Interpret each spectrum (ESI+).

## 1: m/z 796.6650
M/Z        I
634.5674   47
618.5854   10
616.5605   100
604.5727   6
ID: Ion formula C47H90NO8+; adduct and structure open. A better scan would help confirm this. Retention 1422 s.

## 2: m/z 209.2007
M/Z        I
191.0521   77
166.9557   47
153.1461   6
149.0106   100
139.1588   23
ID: Ion formula C13H25N2+; adduct and structure open. A better scan would help confirm this. Much of the strong signal is not assigned to this ion. Retention 1424 s.

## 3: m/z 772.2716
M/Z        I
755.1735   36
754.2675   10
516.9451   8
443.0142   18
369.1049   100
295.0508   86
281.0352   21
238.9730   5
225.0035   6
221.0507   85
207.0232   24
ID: Likely siloxane background ion. A better scan would help confirm this. Retention 1430 s.

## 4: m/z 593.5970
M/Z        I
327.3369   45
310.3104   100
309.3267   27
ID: [M+H]+ of C38H76N2O2; probably CCCCCCCCCCCCCCCCCC(=O)NCCNC(=O)CCCCCCCCCCCCCCCCC or a near isomer. Likely class: Fatty Acyls. Retention 1432 s.
Chance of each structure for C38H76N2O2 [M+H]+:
CCCCCCCCCCCCCCCCCC(=O)NCCNC(=O)CCCCCCCCCCCCCCCCC: 75%
something else: 25%
Assigned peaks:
309.3267 C20H41N2+
310.3104 C20H40NO+
327.3369 C20H43N2O+

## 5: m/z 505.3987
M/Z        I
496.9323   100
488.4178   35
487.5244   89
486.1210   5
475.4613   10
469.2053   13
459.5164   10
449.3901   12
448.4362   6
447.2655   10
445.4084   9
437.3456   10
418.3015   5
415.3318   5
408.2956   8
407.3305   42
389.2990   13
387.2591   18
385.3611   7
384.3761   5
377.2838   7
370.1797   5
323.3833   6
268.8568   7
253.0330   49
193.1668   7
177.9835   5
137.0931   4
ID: Best ion formula, uncertain: C30H53N2O4+. A better scan would help confirm this. Much of the strong signal is not assigned to this ion. Retention 1435 s.

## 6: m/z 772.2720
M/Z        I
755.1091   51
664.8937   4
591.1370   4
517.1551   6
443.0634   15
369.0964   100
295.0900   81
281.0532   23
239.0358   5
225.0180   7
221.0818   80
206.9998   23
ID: Likely siloxane background ion. A better scan would help confirm this. Retention 1438 s.

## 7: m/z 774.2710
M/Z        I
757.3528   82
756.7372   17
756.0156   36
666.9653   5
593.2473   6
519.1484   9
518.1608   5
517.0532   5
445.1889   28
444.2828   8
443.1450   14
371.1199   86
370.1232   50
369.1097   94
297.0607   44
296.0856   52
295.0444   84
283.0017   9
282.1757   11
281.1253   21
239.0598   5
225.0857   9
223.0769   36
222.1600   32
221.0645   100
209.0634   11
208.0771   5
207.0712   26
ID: Likely siloxane background ion. A better scan would help confirm this. Retention 1438 s.

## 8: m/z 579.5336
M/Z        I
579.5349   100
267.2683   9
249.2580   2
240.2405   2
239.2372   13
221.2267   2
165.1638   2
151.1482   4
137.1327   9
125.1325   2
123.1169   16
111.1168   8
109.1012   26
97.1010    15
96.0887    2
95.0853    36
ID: Best ion formula, uncertain: C37H71O4+. Retention 1446 s.
Assigned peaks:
95.0853 C7H11+
97.1010 C7H13+
109.1012 C8H13+
111.1168 C8H15+
123.1169 C9H15+
125.1325 C9H17+
137.1327 C10H17+
151.1482 C11H19+
165.1638 C12H21+
221.2267 C16H29+
239.2372 C16H31O+
249.2580 C18H33+
267.2683 C18H35O+
579.5349 C37H71O4+ precursor

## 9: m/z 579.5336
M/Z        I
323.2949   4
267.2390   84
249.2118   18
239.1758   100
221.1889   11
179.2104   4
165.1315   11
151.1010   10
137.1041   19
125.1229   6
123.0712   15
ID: Ion formula C37H71O4+; adduct and structure open. A better scan would help confirm this. Retention 1447 s.

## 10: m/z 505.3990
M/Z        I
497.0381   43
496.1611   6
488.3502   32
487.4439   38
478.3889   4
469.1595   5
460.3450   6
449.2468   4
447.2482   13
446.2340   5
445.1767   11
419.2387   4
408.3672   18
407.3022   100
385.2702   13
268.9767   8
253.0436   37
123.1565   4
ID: Best ion formula, uncertain: C30H53N2O4+. A better scan would help confirm this. Retention 1456 s.

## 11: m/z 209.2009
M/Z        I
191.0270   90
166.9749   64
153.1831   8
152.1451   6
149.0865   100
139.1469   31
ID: Ion formula C13H25N2+; adduct and structure open. A better scan would help confirm this. Much of the strong signal is not assigned to this ion. Retention 1456 s.

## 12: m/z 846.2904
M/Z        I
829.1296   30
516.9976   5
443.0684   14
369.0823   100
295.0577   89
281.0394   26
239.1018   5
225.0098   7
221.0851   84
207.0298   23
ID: Likely siloxane background ion. A better scan would help confirm this. Retention 1466 s.

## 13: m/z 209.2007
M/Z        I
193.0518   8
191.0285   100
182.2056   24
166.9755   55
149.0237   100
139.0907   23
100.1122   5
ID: Ion formula C13H25N2+; adduct and structure open. A better scan would help confirm this. Much of the strong signal is not assigned to this ion. Retention 1472 s.

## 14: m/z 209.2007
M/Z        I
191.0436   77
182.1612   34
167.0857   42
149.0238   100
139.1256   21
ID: Ion formula C13H25N2+; adduct and structure open. A better scan would help confirm this. Much of the strong signal is not assigned to this ion. Retention 1482 s.

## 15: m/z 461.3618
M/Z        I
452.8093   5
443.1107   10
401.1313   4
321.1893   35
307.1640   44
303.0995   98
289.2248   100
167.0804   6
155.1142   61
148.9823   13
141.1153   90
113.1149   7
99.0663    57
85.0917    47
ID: Ion formula C29H49O4+; adduct and structure open. A better scan would help confirm this. Much of the strong signal is not assigned to this ion. Retention 1482 s.

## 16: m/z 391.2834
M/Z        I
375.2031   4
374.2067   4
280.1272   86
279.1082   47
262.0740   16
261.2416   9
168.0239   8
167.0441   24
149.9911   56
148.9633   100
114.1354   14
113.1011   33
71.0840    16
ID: Best ion formula, uncertain: C24H39O4+. Much of the strong signal is not assigned to this ion. Retention 1483 s.

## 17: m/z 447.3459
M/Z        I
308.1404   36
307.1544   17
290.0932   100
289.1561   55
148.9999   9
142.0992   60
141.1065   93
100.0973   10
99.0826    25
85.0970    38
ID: Best ion formula, uncertain: C28H47O4+. Much of the strong signal is not assigned to this ion. Retention 1486 s.

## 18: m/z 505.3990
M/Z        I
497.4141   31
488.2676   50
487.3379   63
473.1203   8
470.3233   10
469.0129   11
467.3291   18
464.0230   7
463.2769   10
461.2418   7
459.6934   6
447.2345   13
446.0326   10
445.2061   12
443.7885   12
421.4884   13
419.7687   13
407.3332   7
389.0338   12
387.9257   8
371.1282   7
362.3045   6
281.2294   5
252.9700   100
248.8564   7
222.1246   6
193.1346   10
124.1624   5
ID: Best ion formula, uncertain: C30H53N2O4+. A better scan would help confirm this. Much of the strong signal is not assigned to this ion. Retention 1490 s.

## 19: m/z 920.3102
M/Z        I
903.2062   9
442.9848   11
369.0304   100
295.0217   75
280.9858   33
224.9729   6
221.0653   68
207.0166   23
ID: Likely siloxane background ion. A better scan would help confirm this. Retention 1497 s.

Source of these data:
Species: Homo sapiens
Acquired on: LTQ Velos ETD
Preparation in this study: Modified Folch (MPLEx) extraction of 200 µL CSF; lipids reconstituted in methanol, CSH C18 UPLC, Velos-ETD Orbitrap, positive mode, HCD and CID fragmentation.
Method: lipidomics LC-MS/MS positive mode
Clinical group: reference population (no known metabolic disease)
Material: cerebrospinal fluid
Dataset: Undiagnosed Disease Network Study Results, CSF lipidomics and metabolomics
